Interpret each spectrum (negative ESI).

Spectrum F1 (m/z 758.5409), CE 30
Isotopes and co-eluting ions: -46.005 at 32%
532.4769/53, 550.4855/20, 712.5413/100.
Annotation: Composition C41H76NO11-; not identified further. This scan alone may not settle the call. Retention time: 10.8 min.

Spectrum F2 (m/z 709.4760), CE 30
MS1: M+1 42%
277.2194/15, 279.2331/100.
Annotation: Ion C40H68O8P-, likely [M-H]- of C40H69O8P; structure open. Class: Glycerophospholipids. The selected precursor is its M+2 isotope peak. Retention time: 10.7 min.

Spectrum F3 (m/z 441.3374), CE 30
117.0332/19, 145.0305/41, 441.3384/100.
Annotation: Best ion formula, uncertain: C29H45O3-. This scan alone may not settle the call. Retention time: 10.8 min.

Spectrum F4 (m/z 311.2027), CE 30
149.0968/100 C10H13O-, 183.0128/38.
Annotation: Ion C21H27O2-, likely [M-H]- of C21H28O2; structure open. Class: Benzene and substituted derivatives. Retention time: 10.6 min.
Chance of each structure for C21H28O2 [M-H]-: 2-[(3,5-diethyl-2-hydroxyphenyl)methyl]-4,6-diethylphenol, CCc1cc(CC)c(O)c(Cc2cc(CC)cc(CC)c2O)c1: 0.10; Cc1cc(Cc2cc(C)c(C(C)C)cc2O)c(O)cc1C(C)C: 0.07; 2-tert-butyl-6-[(3-tert-butyl-2-hydroxyphenyl)methyl]phenol, CC(C)(C)c1cccc(Cc2cccc(C(C)(C)C)c2O)c1O: 0.06; 4-tert-butyl-2-[(5-tert-butyl-2-hydroxyphenyl)methyl]phenol, CC(C)(C)c1ccc(O)c(Cc2cc(C(C)(C)C)ccc2O)c1: 0.06; none of these: 0.71

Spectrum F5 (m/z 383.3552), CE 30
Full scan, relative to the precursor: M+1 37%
335.3347/12, 337.3459/100 C23H45O-, 383.3544/39 C24H47O3- precursor.
Annotation: Ion C24H47O3-, likely [M-H]- of C24H48O3; structure open. Retention time: 10.9 min.
Chance of each structure for C24H48O3 [M-H]-: hydroxytetracosanoate, CCCCCCCCCCCCCCCCCCCCCCC(O)C(=O)O: 0.14; none of these: 0.86

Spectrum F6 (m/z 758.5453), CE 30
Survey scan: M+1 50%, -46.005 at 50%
123.4441/7, 712.5383/100 C40H74NO9-.
Annotation: Composition C41H76NO11-; not identified further. Class: Sphingolipids. This scan alone may not settle the call. Retention time: 10.8 min.

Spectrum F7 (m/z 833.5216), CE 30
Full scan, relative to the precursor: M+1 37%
279.2328/5 C18H31O2-, 391.2273/3 C26H31O3-, 833.5176/100 C43H78O13P- precursor.
Annotation: Likely the lipid PI 34:2 (C43H79O13P, [M-H]-). Retention time: 10.8 min.

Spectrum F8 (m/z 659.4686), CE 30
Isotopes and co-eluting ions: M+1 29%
183.4614/7, 200.9089/8, 255.2326/100 C16H31O2-, 423.2533/71 C20H40O7P-.
Annotation: Tentatively CCCCCCC=CCCCCCCCC(=O)OC(COC(=O)CCCCCCCCCCCCCCC)COP(=O)(O)OC or a related isomer (C36H69O8P, [M-H]-). Class: Glycerophospholipids. This scan alone may not settle the call. Retention time: 10.6 min.
Chance of each structure for C36H69O8P [M-H]-: CCCCCCC=CCCCCCCCC(=O)OC(COC(=O)CCCCCCCCCCCCCCC)COP(=O)(O)OC: 0.50; none of these: 0.50

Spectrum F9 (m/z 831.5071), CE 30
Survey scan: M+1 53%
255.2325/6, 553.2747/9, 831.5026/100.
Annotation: Composition C43H76O13P-; not identified further. This scan alone may not settle the call. Retention time: 10.7 min.

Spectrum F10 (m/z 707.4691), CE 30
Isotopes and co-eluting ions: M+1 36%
277.2183/100 C18H29O2-, 279.2329/78 C18H31O2-.
Annotation: Ion C40H68O8P-, likely [M-H]- of C40H69O8P; structure open. Class: Glycerophospholipids. Retention time: 10.9 min.
Chance of each structure for C40H69O8P [M-H]-: CCCCCC=CCC=CCC=CCCCCC(=O)OCC(COP(=O)(O)OC)OC(=O)CCCCCCCC=CCC=CCCCCC (in silico): 0.16; none of these: 0.84

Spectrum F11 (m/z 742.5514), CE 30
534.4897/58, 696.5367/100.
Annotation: Best ion formula, uncertain: C41H76NO10-. This scan alone may not settle the call. Retention time: 10.9 min.

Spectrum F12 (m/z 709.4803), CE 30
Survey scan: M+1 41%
279.2331/100 C18H31O2-, 280.2402/19, 281.2520/28.
Annotation: Ion C40H70O8P-, likely [M-H]- of C40H71O8P; structure open. Class: Glycerophospholipids. Retention time: 10.8 min.
Chance of each structure for C40H71O8P [M-H]-: CCC=CCC=CCC=CCCCCCCCC(=O)OC(COC(=O)CCCCCCCC=CCCCCCCCC)COP(=O)(O)OC: 0.25; CCC=CCC=CCC=CCCCCCCCCCC(=O)OC(COC(=O)CCCCCCCC=CCCCCCC)COP(=O)(O)OC: 0.07; CCCCC=CCC=CCCCCCCCC(=O)OCC(COP(=O)(O)OCC)OC(=O)CCCCCCCC=CCC=CCCCCC: 0.06; CCCC=CCC=CCCCCCCCC(=O)OCC(COP(=O)(O)OCCC)OC(=O)CCCCCCCC=CCC=CCCCCC: 0.04; none of these: 0.58

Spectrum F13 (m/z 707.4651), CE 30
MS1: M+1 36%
277.2172/100 C18H29O2-, 279.2326/91 C18H31O2-, 281.2508/16.
Annotation: Likely CCC=CCC=CCC=CCCCCCCCC(=O)OC(COC(=O)CCCCCCCC=CCC=CCCCCC)COP(=O)(O)OC or a close isomer (C40H69O8P, [M-H]-). Retention time: 10.9 min.
Chance of each structure for C40H69O8P [M-H]-: CCC=CCC=CCC=CCCCCCCCC(=O)OC(COC(=O)CCCCCCCC=CCC=CCCCCC)COP(=O)(O)OC: 0.12; none of these: 0.88

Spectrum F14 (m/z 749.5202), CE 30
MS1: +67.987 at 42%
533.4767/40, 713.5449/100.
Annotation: Likely the lipid HexCer 34:2;O3 (C40H75NO9, [M+Cl]-). The selected precursor is its M+1 isotope peak. Retention time: 10.6 min.

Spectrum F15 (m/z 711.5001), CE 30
279.2341/61, 281.2476/100 C18H33O2-.
Annotation: Ion C40H72O8P-, likely [M-H]- of C40H73O8P; structure open. Class: Glycerophospholipids. Retention time: 10.8 min.
Chance of each structure for C40H73O8P [M-H]-: CCCCCC=CCC=CCCCCCCCC(=O)OCC(COP(=O)(O)OC)OC(=O)CCCCCCCC=CCCCCCCCC (in silico): 0.10; CCCCCC=CCC=CCCCCCCCCCC(=O)OC(COC(=O)CCCCCCCC=CCCCCCC)COP(=O)(O)OC: 0.04; CCCCCC=CCC=CCCCCCCCC(=O)OC(COC(=O)CCCCCCCC=CCCCCCCC)COP(=O)(O)OCC: 0.03; none of these: 0.83

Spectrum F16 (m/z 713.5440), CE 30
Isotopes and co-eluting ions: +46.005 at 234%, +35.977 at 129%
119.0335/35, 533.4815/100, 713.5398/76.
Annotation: Tentatively the lipid HexCer 34:2;O3 (C40H75NO9, [M-H]-). The selected precursor is its M+1 isotope peak. Retention time: 10.6 min.

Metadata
Source: Ipomoea batatas
MS platform: Shimadzu LCMS-9030
Material: leaves
Method: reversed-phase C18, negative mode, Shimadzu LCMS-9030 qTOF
Strain: Bellevue
Extract: 80% methanol
This injection: sample source: leaves Biological Replication; chromatography: Reversed phase; Shim pack Velox C18 (100 x 2.1 mm, 2.7 um)
Data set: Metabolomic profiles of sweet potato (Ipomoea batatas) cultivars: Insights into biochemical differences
